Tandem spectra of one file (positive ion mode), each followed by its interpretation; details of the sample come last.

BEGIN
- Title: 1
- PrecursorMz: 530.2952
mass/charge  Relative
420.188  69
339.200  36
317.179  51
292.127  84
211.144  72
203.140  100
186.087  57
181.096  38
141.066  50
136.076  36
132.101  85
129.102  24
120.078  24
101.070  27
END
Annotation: Low-mass fragments fit 136.076 C8H10NO+, 101.070 C4H9N2O+. Formula: undetermined. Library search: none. Retention time: 3.9 min.

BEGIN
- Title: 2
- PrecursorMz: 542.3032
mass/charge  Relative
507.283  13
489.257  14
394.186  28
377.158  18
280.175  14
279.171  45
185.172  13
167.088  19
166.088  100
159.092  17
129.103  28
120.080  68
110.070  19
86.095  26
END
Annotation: Low-mass fragments fit 129.103 C6H13N2O+, 120.080 C8H10N+, 86.095 C5H12N+. Formula: undetermined. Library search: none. Retention time: 4.0 min.

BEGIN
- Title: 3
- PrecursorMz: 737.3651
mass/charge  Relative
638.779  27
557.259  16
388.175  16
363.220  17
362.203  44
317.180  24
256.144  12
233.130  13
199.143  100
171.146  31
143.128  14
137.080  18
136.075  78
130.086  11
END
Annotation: Ion formula probably C36H54KN6O8+. Another ion of the same compound would help confirm this. Retention time: 4.2 min.

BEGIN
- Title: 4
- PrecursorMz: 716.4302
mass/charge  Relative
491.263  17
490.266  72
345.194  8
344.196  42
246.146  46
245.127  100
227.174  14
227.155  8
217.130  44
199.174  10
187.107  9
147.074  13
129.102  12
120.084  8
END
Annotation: C36H58N7O8+; most likely C36H57N7O8 as [M+H]+. No structure assigned. Retention time: 4.1 min.

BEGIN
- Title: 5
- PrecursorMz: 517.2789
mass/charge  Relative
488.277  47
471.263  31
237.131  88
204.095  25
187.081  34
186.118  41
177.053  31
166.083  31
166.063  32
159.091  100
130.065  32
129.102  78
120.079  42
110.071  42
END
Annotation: Ion formula probably C25H37N6O6+. The call may need more than this one scan. Retention time: 4.1 min.

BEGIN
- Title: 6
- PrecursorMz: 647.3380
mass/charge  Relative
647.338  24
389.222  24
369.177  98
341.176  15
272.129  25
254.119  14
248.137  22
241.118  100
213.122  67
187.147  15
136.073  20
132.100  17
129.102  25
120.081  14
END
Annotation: Ion formula probably C31H47N6O9+. The call may need more than this one scan. Retention time: 3.9 min.

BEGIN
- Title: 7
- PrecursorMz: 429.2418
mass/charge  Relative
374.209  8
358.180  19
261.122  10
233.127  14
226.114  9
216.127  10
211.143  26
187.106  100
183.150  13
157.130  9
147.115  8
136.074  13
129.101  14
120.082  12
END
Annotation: Low-mass fragments fit 120.082 C8H10N+. Formula: undetermined. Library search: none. Retention time: 3.8 min.

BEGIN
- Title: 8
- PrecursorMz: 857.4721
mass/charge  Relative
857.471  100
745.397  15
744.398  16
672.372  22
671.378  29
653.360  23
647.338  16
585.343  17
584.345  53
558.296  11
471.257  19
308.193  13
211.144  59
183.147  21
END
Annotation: Ion formula probably C42H65N8O11+. Retention time: 3.8 min.

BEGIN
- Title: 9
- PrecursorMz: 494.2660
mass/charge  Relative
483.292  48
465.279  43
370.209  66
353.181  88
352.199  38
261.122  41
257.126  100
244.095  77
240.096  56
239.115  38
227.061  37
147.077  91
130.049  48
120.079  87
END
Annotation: Formula: undetermined. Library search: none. Retention time: 3.9 min.

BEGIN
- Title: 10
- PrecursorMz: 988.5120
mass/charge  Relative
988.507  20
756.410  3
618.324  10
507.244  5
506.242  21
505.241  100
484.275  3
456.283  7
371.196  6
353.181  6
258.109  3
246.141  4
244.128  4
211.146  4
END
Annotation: Ion formula probably C48H78NO20+. Retention time: 3.9 min.

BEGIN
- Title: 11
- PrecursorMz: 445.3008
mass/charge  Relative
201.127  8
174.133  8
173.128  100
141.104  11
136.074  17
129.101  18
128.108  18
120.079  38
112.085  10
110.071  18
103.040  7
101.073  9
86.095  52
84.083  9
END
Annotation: C21H41N4O6+; most likely C21H40N4O6 as [M+H]+. No structure assigned. A better scan would help confirm this. Retention time: 3.8 min.

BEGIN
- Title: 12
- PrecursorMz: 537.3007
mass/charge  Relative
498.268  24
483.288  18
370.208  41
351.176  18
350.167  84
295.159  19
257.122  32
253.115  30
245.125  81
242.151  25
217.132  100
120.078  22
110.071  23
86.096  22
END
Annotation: Low-mass fragments fit 86.096 C5H12N+. Formula: undetermined. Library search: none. Retention time: 4.1 min.

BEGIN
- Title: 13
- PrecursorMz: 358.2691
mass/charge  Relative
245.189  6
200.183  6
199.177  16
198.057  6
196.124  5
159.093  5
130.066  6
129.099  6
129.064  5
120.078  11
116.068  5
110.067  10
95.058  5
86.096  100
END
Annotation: C18H36N3O4+; most likely C18H35N3O4 as [M+H]+. No structure assigned. Retention time: 3.8 min.
Possible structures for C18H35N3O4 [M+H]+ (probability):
Leu-leu-leu, CC(C)CC(N)C(=O)NC(CC(C)C)C(=O)NC(CC(C)C)C(=O)O 0.23
Ile-Ile-Ile, CCC(C)C(N)C(=O)NC(C(=O)NC(C(=O)O)C(C)CC)C(C)CC 0.15
Leu-Ile-Ile, CCC(C)C(NC(=O)C(NC(=O)C(N)CC(C)C)C(C)CC)C(=O)O 0.04
Ile-Ile-Leu, CCC(C)C(N)C(=O)NC(C(=O)NC(CC(C)C)C(=O)O)C(C)CC 0.04
Leu-Ile-Leu, CCC(C)C(NC(=O)C(N)CC(C)C)C(=O)NC(CC(C)C)C(=O)O 0.04
other 0.50

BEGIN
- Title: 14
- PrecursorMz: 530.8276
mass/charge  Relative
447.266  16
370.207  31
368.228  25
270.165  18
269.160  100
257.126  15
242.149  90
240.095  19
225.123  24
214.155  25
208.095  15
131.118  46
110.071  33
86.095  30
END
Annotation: Low-mass fragments fit 86.095 C5H12N+. Formula: undetermined. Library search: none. Retention time: 4.1 min.

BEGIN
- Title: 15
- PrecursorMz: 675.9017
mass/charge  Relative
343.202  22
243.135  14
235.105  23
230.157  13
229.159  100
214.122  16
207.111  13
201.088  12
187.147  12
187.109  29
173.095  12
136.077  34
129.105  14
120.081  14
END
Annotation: Low-mass fragments fit 120.081 C8H10N+. Formula: undetermined. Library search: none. Retention time: 3.7 min.

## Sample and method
Organism: Mus musculus
Instrument: maXis
Study design: Antibiotic-treated mice were gavaged with individual bile acids (glycocholic, taurocholic, tyrosocholic, or a phenylalanocholic/leucocholic/tyrosocholic mix) or vehicle. Tissues and blood from many body sites were profiled by LC-MS to map bile acid distribution.
Extract: methanol-water (7:3)
Method: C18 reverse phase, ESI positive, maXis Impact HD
Treatment: vehicle gavage
Health: healthy
Background: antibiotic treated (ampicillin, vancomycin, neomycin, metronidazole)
Material: stomach
Title: Antibiotic Mice All Tissue
Keywords: Antibiotics, Bile Acids, Mice tissue
